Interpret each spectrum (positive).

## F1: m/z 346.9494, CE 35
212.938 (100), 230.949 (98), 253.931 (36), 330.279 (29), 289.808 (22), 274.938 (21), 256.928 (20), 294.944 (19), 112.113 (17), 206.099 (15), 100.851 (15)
Reads as inorganic or metal-containing ion. Estimated probability 0.80. It comes off at 12.9 min.

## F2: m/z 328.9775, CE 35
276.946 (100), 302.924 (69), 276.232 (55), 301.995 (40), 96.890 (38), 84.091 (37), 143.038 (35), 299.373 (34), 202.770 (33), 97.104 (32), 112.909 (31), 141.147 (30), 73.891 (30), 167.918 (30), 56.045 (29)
Reads as inorganic or metal-containing ion. This scan alone may not settle the call. Estimated probability 0.78. It comes off at 12.9 min.

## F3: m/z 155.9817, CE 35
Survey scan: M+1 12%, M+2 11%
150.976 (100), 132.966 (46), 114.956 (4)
Reads as inorganic or metal-containing ion. Estimated probability 0.80. It comes off at 12.9 min.

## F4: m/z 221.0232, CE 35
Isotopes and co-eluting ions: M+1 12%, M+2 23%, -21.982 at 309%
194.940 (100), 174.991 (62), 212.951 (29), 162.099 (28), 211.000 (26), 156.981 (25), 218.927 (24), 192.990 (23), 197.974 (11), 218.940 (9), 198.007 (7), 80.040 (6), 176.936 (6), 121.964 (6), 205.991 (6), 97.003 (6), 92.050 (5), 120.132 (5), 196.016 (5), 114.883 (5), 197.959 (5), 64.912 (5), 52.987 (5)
Reads as inorganic or metal-containing ion. Estimated probability 0.80. It comes off at 12.9 min.

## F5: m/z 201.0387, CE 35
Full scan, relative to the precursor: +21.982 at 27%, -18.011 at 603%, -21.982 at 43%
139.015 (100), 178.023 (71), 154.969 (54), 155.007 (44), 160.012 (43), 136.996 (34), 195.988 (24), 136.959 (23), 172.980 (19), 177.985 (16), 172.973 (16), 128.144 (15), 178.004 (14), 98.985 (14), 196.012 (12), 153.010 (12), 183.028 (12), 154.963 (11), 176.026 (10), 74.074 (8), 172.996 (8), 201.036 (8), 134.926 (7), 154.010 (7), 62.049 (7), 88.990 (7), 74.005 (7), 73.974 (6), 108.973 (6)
Precursor loses H2O to 183.028. It comes off at 13.0 min.

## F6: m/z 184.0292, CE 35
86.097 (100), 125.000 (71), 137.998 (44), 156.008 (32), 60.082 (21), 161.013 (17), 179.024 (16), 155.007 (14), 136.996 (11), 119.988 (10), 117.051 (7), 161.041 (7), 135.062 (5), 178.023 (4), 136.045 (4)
Probably not a sample metabolite as such: iron adduct ion, FeC6H12N2O+. This scan alone may not settle the call. Estimated probability 0.78. The spectrum may be mixed. It comes off at 13.0 min.

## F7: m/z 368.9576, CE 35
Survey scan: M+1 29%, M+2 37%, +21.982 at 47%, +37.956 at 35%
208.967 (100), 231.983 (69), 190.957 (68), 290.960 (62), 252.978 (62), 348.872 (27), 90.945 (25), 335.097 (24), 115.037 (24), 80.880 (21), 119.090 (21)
Reads as inorganic or metal-containing ion. Estimated probability 0.80. It comes off at 13.0 min.

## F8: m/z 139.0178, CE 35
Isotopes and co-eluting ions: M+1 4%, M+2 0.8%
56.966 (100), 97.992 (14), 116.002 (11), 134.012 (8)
Probably not a sample metabolite as such: calcium adduct ion, CaC4H7N2O+. This scan alone may not settle the call. Estimated probability 0.90. It comes off at 13.1 min.

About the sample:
Mass spectrometer: Q Exactive
Material: marine particulate matter on filter
Time: 12 hours
Latitude and longitude as deposited: 48.15 N, 123.01 W
Treatment: 13C7,15N-labelled homarine
Dose: 90 nM
Setting: Puget Sound seawater, 8 m depth, summer
Method: HILIC positive mode DDA
Title: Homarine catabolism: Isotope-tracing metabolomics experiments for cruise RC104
